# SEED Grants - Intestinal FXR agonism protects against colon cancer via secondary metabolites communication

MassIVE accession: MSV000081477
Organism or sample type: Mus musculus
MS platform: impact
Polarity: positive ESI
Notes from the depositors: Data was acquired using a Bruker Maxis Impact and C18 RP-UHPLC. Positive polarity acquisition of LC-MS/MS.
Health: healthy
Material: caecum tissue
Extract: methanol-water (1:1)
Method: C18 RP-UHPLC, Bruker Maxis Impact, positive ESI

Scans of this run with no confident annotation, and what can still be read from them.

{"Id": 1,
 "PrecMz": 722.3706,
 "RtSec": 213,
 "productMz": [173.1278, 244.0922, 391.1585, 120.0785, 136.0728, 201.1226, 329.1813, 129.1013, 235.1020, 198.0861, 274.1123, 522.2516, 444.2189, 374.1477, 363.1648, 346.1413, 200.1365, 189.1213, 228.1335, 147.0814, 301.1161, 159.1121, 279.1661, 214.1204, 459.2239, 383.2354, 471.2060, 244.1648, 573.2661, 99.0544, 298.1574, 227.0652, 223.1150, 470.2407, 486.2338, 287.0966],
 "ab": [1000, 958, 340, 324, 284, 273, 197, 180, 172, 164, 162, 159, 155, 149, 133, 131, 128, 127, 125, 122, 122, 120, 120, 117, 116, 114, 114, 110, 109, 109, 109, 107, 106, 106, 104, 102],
 "ann": ["C8H17N2O2+", "", "", "C8H10N+", "", "C9H17N2O3+", "", "C6H13N2O+", "C7H15N4O5+", "C8H12N3O3+", "", "", "", "", "", "", "", "", "C10H18N3O3+", "C10H11O+", "", "C7H15N2O2+", "", "C14H16NO+", "", "", "", "C11H22N3O3+", "", "C4H7N2O+", "", "", "", "", "", ""]}
ID: Ion C33H52N7O11+, likely [M+H]+ of C33H51N7O11; structure open. This scan alone may not settle the call. Estimated probability 0.88.

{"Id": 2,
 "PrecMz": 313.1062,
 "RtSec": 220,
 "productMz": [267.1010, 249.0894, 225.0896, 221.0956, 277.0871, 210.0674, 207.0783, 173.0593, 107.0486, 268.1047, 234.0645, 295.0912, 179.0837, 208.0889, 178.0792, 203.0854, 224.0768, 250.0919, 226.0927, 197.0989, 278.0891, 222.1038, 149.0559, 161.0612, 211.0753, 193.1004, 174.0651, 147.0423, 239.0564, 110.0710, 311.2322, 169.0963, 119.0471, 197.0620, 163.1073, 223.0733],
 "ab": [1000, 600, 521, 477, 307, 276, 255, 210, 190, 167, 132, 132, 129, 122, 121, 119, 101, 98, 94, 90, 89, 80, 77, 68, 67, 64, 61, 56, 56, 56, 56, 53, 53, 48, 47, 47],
 "ann": ["C17H15O3+ (loss of CH2O2)", "C17H13O2+ (loss of CH2O2 + H2O)", "C15H13O2+ (loss of C3H4O3)", "C16H13O+ (loss of C2H4O4)", "C18H13O3+ (loss of 2 H2O)", "", "C15H11O+", "C11H9O2+", "C7H7O+", "", "", "", "C14H11+", "", "", "C16H11+", "", "", "", "", "", "", "", "", "C14H11O2+", "C15H13+", "", "C9H7O2+", "", "", "", "", "C8H7O+", "", "", "C15H11O2+ (loss of C3H6O3)"]}
ID: Ion C18H17O5+, likely [M+H]+ of C18H16O5; structure open. Estimated probability 0.87.

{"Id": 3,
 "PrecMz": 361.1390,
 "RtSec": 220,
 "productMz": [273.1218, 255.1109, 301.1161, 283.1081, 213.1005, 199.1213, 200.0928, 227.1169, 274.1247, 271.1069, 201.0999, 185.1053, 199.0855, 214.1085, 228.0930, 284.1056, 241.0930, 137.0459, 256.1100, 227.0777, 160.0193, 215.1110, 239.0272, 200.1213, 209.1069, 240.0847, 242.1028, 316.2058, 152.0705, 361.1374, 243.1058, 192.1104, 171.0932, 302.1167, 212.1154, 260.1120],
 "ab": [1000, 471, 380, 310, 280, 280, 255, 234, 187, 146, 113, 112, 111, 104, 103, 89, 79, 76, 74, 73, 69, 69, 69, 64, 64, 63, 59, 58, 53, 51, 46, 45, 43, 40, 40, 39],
 "ann": ["C15H17N2O3+ (loss of C3H4O3)", "C15H15N2O2+", "C16H17N2O4+ (loss of C2H4O2)", "C16H15N2O3+ (loss of C2H6O3)", "C13H13N2O+", "C13H15N2+", "", "C14H15N2O+", "", "C15H15N2O3+ (loss of C3H6O3)", "C12H13N2O+", "C12H13N2+", "C12H11N2O+", "", "", "", "", "", "", "", "", "", "C9H7N2O6+", "", "C14H13N2+", "C11H14NO5+", "C11H16NO5+", "", "C8H10NO2+", "precursor", "", "", "", "", "", ""]}
ID: Ion C18H21N2O6+, likely [M+H]+ of C18H20N2O6; structure open. Estimated probability 0.84.

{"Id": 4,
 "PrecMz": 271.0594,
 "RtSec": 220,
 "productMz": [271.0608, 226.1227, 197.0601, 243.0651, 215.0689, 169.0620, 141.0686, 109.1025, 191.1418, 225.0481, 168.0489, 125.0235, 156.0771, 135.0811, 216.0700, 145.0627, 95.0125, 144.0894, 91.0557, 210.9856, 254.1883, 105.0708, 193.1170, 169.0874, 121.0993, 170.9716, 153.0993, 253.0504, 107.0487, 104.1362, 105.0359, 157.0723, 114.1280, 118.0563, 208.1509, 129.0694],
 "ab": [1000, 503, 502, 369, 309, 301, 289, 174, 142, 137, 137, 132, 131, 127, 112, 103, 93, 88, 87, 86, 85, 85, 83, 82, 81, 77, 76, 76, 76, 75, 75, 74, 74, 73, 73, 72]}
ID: Precursor loses H2O to 253.0504, CO to 243.0651, C2H2O3 to 197.0601.

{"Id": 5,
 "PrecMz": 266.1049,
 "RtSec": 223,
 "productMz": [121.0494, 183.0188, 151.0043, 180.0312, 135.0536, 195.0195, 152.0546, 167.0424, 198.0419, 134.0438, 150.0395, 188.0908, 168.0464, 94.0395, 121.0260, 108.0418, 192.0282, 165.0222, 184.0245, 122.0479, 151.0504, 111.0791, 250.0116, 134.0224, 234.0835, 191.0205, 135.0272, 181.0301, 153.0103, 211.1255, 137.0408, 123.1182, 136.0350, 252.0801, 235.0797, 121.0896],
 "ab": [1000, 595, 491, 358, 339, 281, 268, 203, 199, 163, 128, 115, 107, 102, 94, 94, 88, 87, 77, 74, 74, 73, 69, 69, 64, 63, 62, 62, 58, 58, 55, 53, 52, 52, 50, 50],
 "ann": ["C5H5N4+", "", "", "C6H6N5S+ (loss of C5H10O)", "C7H7N2O+", "", "C5H6N5O+", "", "C6H8N5OS+ (loss of C5H8)", "C5H4N5+", "C5H4N5O+", "C9H10N5+ (loss of C2H6OS)", "C8H10NOS+ (loss of C3H6N4)", "C4H4N3+", "", "", "", "C6H5N4S+", "", "", "", "C7H11O+", "", "", "", "", "C8H7S+", "", "", "", "C8H9S+", "", "", "", "", ""]}
ID: Ion C11H16N5OS+, likely [M+H]+ of C11H15N5OS; structure open. Class: Imidazopyrimidines. Estimated probability 0.86.
Possible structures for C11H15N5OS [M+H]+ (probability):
CC(C)=CCNc1nc(S(C)=O)nc2nc[nH]c12 (in silico): 0.20
not listed: 0.80

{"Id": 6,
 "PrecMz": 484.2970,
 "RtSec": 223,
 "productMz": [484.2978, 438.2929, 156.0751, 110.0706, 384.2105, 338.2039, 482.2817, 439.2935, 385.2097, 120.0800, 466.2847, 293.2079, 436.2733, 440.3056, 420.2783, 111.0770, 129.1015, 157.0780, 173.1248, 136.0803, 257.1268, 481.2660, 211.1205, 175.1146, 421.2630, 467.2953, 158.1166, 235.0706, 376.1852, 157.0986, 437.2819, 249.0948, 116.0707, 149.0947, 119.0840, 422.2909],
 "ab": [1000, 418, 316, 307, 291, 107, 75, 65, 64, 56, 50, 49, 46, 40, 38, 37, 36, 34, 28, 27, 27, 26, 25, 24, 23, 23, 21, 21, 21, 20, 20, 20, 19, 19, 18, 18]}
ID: Candidate ion formulas, none certain: C28H42N3O2S+ (score 0.17, explains 97%). Precursor loses H2O to 466.2847, CH2O2 to 438.2929.

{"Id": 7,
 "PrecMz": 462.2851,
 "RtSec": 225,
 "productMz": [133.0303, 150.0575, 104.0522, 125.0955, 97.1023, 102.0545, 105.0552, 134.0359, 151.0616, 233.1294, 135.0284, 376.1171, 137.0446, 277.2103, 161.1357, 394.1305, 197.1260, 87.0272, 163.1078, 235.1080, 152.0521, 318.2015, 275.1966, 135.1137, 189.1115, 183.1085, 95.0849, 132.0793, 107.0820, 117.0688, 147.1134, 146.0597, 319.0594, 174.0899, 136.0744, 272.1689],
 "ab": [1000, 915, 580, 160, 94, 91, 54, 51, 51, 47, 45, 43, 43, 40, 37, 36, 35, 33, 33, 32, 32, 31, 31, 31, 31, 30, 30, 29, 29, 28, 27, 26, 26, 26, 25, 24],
 "ann": ["C5H9O2S+", "C5H12NO2S+", "C4H10NS+", "C8H13O+", "C7H13+", "C4H8NO2+", "", "", "", "C18H17+", "C4H7O5+", "", "C4H9O5+", "", "", "", "", "", "", "", "", "", "", "", "", "", "", "", "", "", "", "", "", "", "", ""]}
ID: Ion formula probably C23H44NO6S+. Estimated probability 0.52.

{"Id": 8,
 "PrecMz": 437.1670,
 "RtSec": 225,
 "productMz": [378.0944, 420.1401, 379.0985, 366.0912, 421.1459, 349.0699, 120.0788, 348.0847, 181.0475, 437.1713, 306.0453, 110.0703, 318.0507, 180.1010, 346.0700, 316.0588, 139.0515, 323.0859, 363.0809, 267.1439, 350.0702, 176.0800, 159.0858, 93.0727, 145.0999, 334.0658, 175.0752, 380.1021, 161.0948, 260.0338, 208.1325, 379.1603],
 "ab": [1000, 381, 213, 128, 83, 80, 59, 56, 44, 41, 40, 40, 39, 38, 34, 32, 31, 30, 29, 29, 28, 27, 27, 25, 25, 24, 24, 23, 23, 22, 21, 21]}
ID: Candidate ion formulas, none certain: C16H29N4O8S+ (score 0.33, explains 94%). Precursor loses NH3 to 420.1401, C3H9N to 378.0944.

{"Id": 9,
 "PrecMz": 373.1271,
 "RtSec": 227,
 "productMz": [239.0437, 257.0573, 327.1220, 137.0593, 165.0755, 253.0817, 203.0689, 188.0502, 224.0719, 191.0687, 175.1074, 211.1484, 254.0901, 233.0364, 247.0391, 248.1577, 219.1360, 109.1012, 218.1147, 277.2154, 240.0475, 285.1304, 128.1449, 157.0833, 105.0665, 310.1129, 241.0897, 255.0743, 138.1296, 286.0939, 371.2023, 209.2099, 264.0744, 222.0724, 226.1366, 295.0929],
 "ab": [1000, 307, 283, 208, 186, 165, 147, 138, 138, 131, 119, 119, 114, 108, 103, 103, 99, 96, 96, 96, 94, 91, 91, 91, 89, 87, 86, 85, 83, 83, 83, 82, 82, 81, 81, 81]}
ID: The ion is C20H21O7+. This scan alone may not settle the call.

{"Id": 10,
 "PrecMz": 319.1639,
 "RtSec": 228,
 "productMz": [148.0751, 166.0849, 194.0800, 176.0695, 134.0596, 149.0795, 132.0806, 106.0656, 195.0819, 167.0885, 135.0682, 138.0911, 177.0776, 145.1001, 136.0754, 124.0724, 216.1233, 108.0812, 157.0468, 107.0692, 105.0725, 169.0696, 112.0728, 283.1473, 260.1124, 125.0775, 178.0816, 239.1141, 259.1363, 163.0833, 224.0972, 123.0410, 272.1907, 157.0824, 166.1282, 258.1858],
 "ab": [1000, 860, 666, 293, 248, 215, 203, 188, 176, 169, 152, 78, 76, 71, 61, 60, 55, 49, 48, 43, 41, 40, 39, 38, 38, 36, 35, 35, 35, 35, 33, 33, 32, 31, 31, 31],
 "ann": ["C9H10NO+", "C9H12NO2+", "C10H12NO3+", "C10H10NO2+", "C8H8NO+", "", "C9H10N+", "C7H8N+", "", "", "", "C8H12NO+", "", "C11H13+", "C8H10NO+", "", "C10H18NO4+", "C7H10N+", "", "", "", "", "", "", "", "", "", "", "", "", "", "", "", "", "", ""]}
ID: Ion C17H23N2O4+, likely [M+H]+ of C17H22N2O4; structure open. Estimated probability 0.86.

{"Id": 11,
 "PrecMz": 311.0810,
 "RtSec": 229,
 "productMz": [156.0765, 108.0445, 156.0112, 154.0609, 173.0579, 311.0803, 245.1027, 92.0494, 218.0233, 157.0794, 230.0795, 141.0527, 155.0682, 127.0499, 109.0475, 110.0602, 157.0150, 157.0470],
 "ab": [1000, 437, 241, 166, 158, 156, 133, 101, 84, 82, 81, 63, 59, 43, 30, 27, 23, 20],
 "ann": ["C6H10N3O2+", "C6H6NO+", "C6H6NO2S+", "C6H8N3O2+", "", "precursor", "C12H13N4O2+ (loss of H2O2S)", "C6H6N+", "C6H8N3O4S+ (loss of C6H7N)", "", "", "", "", "C5H7N2O2+", "", "", "", ""]}
ID: Likely Sulfadimethoxine, COc1cc(NS(=O)(=O)c2ccc(N)cc2)nc(OC)n1 (C12H14N4O4S, [M+H]+). This scan alone may not settle the call. Estimated probability 0.73.
Possible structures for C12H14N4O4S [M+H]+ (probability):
Sulfadimethoxine, COc1cc(NS(=O)(=O)c2ccc(N)cc2)nc(OC)n1: 0.73
Sulfadoxine, COc1ncnc(NS(=O)(=O)c2ccc(N)cc2)c1OC: 0.07
sulphamoprine, COc1cc(OC)nc(NS(=O)(=O)c2ccc(N)cc2)n1: 0.06
not listed: 0.14

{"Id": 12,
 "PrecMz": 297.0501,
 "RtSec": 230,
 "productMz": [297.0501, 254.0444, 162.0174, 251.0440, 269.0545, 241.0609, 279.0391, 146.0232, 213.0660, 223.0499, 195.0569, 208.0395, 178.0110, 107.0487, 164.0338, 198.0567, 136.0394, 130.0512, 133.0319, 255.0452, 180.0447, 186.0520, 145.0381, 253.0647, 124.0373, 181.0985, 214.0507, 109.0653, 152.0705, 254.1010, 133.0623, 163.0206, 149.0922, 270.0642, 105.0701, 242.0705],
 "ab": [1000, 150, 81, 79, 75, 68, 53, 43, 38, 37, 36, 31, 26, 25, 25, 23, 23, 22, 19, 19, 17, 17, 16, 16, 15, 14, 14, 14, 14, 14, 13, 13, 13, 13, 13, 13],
 "ann": ["precursor", "C14H8NO4+ (loss of HNCO)", "", "", "C14H9N2O4+ (loss of CO)", "C13H9N2O3+ (loss of C2O2)", "", "", "C12H9N2O2+ (loss of C3O3)", "C13H7N2O2+ (loss of C2H2O3)", "", "", "", "", "", "", "", "", "", "", "", "", "C8H5N2O+", "", "", "", "C12H8NO3+ (loss of C3HNO2)", "", "", "", "", "", "", "", "", ""]}
ID: Ion formula probably C15H9N2O5+. Estimated probability 0.80.
Possible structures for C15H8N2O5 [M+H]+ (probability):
O=C1c2cc(O)c(O)cc2-n2c1nc1c(O)cccc1c2=O: 0.40
7,8,9-trihydroxyindolo[2,1-b]quinazoline-6,12-dione, O=C1c2c(cc(O)c(O)c2O)-n2c1nc1ccccc1c2=O: 0.05
O=C1c2c(O)cccc2-n2c1nc1c(O)c(O)ccc1c2=O (in silico): 0.03
not listed: 0.52

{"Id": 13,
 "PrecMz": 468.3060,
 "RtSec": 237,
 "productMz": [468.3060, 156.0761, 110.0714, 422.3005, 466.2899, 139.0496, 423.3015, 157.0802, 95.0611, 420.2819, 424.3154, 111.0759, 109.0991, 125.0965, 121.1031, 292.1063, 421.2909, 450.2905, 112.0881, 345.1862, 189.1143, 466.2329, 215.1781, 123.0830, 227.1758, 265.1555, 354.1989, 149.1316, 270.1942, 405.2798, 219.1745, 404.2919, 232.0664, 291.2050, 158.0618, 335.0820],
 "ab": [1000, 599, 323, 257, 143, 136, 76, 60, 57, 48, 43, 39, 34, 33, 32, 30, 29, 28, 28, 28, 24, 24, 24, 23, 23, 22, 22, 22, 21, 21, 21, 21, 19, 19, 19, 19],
 "ann": ["precursor", "C6H10N3O2+", "C5H8N3+", "C23H40N3O4+ (loss of CH2O2)", "", "C6H7N2O2+", "", "", "C5H7N2+", "C23H38N3O4+ (loss of CH4O2)", "C23H42N3O4+ (loss of CO2)", "", "C8H13+", "C8H13O+", "", "", "", "C24H40N3O5+ (loss of H2O)", "", "", "", "", "", "", "", "", "", "", "", "", "", "", "", "", "", ""]}
ID: Ion C24H42N3O6+, likely [M+H]+ of C24H41N3O6; structure open. This scan alone may not settle the call. Estimated probability 0.70.

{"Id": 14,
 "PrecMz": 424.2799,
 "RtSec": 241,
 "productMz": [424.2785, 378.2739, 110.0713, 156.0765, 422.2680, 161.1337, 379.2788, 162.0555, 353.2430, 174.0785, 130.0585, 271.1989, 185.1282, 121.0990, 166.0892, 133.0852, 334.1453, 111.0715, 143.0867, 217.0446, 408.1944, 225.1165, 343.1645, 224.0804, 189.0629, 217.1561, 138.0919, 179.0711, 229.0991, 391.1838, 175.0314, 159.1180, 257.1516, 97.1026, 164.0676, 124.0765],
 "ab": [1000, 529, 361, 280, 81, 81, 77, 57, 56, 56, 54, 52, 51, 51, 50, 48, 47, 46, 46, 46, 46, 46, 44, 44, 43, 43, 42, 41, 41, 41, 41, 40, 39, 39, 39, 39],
 "ann": ["precursor", "C21H36N3O3+ (loss of CH2O2)", "C5H8N3+", "C6H10N3O2+", "", "", "", "C9H8NO2+", "C19H33N2O4+ (loss of C3H5NO)", "", "", "C14H27N2O3+", "C9H17N2O2+", "C9H13+", "", "", "", "", "C11H11+", "", "", "", "", "C13H10N3O+", "", "", "C8H12NO+", "C10H11O3+", "C18H13+", "", "", "C12H15+", "", "C7H13+", "", "C7H10NO+"]}
ID: Ion formula probably C22H38N3O5+. Estimated probability 0.63.
Possible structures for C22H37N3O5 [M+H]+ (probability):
O=C(O)CCCCCCCCCCCCCCC(=O)NC(Cc1cnc[nH]1)C(=O)O (in silico): 0.12
not listed: 0.88

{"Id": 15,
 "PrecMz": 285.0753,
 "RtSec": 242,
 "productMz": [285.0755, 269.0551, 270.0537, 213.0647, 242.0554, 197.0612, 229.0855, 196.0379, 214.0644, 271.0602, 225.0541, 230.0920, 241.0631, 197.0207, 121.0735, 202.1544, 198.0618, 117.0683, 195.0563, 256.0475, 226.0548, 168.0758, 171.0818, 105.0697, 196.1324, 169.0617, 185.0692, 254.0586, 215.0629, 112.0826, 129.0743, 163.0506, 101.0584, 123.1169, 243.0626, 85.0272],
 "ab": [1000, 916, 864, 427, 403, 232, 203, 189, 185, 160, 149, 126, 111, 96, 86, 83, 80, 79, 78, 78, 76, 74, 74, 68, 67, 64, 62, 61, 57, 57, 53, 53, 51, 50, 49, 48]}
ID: Ion C16H13O5+, likely [M+H]+ of C16H12O5; structure open.
